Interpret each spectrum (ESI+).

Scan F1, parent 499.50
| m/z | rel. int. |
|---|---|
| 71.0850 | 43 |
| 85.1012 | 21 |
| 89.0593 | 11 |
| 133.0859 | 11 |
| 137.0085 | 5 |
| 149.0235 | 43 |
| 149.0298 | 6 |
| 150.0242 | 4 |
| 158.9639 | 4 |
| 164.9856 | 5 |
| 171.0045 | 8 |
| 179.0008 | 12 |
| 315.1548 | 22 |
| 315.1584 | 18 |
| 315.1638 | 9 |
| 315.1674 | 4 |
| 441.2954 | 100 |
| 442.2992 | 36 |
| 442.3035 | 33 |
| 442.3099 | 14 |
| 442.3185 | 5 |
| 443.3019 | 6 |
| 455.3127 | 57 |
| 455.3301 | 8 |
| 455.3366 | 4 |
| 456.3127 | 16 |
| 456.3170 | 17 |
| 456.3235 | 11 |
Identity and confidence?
By mass alone: 133.0859 C6H13O3+, 85.1012 C6H13+. Elutes at 14.8 min.

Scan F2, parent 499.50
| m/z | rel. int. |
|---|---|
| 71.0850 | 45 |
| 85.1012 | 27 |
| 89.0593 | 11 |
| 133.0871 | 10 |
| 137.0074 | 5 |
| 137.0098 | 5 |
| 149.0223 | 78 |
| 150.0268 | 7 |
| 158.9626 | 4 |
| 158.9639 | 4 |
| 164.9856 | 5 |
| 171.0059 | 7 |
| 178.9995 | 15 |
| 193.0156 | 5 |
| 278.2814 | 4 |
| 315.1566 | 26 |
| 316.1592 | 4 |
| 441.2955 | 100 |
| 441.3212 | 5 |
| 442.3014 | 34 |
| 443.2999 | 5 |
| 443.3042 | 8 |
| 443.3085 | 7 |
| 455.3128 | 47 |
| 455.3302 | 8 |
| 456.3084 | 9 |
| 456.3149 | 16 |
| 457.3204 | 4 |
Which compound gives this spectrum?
By mass alone: 89.0593 C4H9O2+, 85.1012 C6H13+. Elutes at 14.9 min.

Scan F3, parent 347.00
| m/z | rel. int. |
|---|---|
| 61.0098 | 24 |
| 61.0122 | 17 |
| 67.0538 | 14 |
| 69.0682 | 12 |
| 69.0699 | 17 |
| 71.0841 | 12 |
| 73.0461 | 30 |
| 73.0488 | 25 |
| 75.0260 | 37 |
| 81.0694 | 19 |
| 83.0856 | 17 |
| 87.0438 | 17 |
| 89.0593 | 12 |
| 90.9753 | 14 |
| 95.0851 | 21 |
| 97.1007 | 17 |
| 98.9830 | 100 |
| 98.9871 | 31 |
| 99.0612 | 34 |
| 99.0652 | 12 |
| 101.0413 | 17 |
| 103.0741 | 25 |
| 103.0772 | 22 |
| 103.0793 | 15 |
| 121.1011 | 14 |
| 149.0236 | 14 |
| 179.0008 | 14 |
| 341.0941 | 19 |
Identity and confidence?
By mass alone: 121.1011 C9H13+, 89.0593 C4H9O2+, 87.0438 C4H7O2+, 83.0856 C6H11+, 69.0699 C5H9+. Elutes at 14.9 min.

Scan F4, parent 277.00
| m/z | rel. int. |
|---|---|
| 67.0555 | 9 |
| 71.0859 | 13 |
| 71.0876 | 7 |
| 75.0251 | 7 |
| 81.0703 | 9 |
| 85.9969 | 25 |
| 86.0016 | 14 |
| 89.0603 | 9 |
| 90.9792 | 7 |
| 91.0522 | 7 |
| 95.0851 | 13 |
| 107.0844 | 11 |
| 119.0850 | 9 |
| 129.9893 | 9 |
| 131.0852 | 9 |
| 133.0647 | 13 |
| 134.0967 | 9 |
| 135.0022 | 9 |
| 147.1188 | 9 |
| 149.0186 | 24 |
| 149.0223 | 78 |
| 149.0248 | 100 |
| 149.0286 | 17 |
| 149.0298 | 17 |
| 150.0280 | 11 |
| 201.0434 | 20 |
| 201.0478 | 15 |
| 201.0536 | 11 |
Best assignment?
By mass alone: 71.0859 C5H11+. Elutes at 14.8 min.

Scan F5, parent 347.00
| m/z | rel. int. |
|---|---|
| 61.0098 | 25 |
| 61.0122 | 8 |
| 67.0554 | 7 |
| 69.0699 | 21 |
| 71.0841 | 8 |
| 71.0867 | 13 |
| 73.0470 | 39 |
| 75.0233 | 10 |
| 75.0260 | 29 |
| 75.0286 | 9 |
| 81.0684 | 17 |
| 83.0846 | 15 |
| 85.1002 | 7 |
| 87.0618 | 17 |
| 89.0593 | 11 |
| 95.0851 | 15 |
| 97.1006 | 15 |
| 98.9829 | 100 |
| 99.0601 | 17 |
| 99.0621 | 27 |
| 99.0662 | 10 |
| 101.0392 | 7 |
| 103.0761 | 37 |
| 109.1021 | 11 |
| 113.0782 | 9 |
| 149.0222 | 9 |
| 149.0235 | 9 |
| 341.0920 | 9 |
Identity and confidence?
By mass alone: 99.0662 C3H7N4+, 69.0699 C5H9+. Elutes at 14.8 min.

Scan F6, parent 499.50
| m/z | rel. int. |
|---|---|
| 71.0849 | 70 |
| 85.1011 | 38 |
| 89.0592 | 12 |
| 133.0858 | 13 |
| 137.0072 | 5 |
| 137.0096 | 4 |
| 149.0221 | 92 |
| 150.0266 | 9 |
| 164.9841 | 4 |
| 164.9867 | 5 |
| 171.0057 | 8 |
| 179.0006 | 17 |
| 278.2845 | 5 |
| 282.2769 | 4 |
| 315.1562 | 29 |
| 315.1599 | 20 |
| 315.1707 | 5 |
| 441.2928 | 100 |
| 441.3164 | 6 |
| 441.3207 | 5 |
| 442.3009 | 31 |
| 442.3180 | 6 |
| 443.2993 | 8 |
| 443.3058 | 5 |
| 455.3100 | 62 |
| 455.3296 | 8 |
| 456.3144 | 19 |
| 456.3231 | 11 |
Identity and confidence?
By mass alone: 133.0858 C6H13O3+, 85.1011 C6H13+. Elutes at 14.8 min.

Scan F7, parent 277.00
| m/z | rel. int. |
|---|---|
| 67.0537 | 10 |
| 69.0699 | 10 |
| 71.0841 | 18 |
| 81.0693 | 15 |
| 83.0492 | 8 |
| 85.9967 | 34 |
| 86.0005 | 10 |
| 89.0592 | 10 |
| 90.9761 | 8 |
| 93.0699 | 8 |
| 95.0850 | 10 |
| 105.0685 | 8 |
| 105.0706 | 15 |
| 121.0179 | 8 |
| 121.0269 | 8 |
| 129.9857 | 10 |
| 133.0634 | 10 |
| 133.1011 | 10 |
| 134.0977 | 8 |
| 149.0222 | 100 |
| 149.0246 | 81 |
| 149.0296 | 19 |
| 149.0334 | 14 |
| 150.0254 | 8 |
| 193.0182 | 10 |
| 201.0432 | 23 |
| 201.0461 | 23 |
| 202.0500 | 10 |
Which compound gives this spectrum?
By mass alone: 93.0699 C7H9+, 83.0492 C5H7O+, 69.0699 C5H9+. Elutes at 14.8 min.

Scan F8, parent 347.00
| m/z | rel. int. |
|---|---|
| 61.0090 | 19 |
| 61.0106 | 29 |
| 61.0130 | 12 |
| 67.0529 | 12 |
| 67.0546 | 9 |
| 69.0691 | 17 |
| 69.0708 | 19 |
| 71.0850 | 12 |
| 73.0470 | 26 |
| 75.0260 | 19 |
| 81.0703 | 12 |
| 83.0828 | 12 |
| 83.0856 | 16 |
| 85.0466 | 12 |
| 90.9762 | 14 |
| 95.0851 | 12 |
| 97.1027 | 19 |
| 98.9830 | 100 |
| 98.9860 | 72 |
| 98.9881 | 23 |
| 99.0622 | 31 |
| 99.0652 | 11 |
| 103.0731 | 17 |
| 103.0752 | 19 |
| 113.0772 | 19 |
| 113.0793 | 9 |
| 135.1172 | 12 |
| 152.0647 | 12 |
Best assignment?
By mass alone: 135.1172 C10H15+, 103.0752 C5H11O2+, 83.0856 C6H11+, 81.0703 C6H9+, 67.0546 C5H7+. Elutes at 14.8 min.

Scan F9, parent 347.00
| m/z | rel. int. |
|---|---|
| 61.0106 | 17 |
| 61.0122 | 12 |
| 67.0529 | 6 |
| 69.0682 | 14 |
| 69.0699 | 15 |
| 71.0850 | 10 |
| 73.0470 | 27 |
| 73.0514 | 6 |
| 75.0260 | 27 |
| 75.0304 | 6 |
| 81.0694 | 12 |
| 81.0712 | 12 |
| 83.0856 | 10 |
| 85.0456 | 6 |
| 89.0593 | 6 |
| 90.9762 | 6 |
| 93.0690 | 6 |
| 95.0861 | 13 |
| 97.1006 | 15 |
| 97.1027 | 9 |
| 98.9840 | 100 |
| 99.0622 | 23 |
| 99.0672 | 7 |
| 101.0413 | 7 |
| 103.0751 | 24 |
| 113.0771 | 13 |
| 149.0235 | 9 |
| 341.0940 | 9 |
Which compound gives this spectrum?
By mass alone: 103.0751 C5H11O2+, 83.0856 C6H11+, 69.0699 C5H9+. Elutes at 14.8 min.

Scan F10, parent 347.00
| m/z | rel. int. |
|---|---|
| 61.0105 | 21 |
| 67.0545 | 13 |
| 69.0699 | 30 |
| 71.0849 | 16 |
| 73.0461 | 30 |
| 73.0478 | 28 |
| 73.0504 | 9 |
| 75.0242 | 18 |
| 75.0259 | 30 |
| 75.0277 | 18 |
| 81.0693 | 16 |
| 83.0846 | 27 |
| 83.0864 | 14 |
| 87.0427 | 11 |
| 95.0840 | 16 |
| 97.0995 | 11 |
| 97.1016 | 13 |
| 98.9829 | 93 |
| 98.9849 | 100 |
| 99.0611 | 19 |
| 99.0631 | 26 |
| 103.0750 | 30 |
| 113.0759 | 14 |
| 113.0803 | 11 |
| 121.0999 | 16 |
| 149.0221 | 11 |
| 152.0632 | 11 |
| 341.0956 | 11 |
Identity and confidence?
By mass alone: 103.0750 C5H11O2+, 97.1016 C7H13+, 69.0699 C5H9+, 67.0545 C5H7+. Elutes at 14.8 min.

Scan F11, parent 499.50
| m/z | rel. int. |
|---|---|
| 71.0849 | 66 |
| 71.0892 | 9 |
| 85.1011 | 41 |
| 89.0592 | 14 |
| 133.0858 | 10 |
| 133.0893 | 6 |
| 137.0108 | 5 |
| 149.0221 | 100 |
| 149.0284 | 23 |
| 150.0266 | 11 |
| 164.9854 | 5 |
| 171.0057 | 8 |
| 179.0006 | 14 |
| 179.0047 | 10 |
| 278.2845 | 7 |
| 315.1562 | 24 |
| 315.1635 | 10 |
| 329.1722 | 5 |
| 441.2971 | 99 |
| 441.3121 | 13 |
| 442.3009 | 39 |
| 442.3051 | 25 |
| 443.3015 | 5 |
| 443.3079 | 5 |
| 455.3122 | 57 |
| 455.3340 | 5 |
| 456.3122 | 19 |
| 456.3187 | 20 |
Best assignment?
By mass alone: 133.0858 C6H13O3+, 85.1011 C6H13+. Elutes at 14.8 min.

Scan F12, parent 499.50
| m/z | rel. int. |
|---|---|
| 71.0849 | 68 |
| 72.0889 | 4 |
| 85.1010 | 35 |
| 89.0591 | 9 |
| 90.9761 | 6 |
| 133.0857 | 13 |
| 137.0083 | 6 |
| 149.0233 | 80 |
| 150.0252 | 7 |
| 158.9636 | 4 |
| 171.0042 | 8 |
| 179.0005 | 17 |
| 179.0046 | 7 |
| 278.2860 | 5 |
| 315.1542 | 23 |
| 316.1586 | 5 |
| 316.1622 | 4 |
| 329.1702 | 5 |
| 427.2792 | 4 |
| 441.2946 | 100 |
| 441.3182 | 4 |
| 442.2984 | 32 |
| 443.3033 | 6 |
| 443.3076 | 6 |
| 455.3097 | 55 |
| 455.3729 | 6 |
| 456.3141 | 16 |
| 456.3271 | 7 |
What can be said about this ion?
By mass alone: 133.0857 C6H13O3+, 85.1010 C6H13+. Elutes at 14.8 min.

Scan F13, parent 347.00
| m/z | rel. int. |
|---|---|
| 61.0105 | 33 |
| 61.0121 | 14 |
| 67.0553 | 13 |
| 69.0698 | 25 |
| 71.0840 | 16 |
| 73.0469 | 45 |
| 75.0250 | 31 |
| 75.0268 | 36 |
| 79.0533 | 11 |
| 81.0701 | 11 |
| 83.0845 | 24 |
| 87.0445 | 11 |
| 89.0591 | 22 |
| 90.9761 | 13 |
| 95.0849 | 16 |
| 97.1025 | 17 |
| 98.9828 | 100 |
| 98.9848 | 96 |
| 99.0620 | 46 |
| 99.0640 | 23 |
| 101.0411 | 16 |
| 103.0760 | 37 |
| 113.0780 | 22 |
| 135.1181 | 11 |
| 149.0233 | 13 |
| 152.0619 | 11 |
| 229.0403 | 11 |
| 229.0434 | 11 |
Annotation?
By mass alone: 87.0445 C4H7O2+, 81.0701 C6H9+, 69.0698 C5H9+. Elutes at 14.8 min.

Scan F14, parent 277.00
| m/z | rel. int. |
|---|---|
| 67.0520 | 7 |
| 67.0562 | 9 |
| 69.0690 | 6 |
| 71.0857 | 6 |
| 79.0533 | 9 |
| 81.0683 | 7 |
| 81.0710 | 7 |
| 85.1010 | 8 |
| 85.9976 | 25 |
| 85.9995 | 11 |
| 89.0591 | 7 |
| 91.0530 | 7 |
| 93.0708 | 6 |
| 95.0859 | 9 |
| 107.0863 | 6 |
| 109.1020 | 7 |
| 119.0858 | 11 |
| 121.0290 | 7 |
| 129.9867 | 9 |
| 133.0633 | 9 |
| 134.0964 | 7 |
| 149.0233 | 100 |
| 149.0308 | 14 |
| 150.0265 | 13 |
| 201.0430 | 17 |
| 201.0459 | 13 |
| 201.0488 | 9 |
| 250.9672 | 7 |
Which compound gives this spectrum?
By mass alone: 71.0857 C5H11+. Elutes at 14.8 min.

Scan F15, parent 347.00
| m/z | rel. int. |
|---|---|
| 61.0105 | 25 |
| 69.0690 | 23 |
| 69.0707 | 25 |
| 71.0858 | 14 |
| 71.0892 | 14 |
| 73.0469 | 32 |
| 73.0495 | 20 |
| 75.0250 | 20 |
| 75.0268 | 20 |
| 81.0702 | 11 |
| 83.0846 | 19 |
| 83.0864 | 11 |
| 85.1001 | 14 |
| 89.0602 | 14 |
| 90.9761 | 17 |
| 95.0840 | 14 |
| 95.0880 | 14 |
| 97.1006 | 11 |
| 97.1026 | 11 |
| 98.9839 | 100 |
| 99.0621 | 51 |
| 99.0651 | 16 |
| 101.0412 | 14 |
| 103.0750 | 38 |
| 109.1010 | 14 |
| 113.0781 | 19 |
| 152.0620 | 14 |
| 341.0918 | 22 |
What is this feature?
By mass alone: 109.1010 C8H13+, 103.0750 C5H11O2+, 89.0602 C4H9O2+, 81.0702 C6H9+, 71.0858 C5H11+. Elutes at 14.8 min.

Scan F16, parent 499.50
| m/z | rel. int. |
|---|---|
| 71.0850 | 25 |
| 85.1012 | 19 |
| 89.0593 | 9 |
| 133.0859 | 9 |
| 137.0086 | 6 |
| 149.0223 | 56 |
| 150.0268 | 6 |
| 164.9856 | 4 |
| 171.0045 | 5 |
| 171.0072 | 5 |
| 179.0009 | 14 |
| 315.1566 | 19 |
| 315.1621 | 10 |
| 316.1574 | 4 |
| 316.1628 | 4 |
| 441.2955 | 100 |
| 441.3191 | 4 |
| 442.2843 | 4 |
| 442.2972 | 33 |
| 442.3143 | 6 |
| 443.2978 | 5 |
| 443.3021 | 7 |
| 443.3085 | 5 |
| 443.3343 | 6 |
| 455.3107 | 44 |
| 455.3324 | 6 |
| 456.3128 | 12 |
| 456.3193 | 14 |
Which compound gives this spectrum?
By mass alone: 133.0859 C6H13O3+, 89.0593 C4H9O2+, 85.1012 C6H13+. Elutes at 14.8 min.

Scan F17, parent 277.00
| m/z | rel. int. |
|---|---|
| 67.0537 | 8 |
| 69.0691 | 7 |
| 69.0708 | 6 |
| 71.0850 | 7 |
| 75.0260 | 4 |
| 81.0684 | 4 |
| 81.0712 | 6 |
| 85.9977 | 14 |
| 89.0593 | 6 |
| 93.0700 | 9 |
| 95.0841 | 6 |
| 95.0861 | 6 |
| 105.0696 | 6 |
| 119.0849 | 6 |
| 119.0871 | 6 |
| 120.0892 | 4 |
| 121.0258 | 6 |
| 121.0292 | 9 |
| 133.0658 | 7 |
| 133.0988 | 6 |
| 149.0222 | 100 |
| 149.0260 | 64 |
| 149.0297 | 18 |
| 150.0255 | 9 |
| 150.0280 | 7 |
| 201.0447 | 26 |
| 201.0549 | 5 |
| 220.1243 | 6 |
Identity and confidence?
By mass alone: 93.0700 C7H9+. Elutes at 14.8 min.

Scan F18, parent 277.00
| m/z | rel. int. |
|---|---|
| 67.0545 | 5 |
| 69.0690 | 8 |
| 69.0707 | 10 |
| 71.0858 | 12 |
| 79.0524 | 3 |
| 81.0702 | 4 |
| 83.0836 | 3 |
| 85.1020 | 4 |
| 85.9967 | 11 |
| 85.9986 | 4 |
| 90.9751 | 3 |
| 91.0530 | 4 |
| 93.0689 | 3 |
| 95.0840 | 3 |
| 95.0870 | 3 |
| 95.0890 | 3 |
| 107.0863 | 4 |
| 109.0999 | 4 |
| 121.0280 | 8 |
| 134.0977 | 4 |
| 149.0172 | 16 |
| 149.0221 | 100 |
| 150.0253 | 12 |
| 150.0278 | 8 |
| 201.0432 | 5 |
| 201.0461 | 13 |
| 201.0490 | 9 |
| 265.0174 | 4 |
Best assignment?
By mass alone: 71.0858 C5H11+, 67.0545 C5H7+. Elutes at 14.8 min.

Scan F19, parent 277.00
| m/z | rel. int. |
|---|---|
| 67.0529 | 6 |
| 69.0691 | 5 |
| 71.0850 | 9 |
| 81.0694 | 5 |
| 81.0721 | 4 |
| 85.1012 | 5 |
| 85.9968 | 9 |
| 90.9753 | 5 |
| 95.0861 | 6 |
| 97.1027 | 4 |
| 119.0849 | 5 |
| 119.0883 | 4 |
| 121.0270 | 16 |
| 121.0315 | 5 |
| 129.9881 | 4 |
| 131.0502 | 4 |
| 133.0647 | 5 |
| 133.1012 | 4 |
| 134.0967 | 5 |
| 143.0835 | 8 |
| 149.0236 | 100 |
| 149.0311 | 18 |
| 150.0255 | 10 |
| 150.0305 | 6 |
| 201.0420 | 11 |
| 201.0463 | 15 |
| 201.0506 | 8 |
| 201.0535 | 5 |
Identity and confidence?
Unassigned. Elutes at 14.9 min.

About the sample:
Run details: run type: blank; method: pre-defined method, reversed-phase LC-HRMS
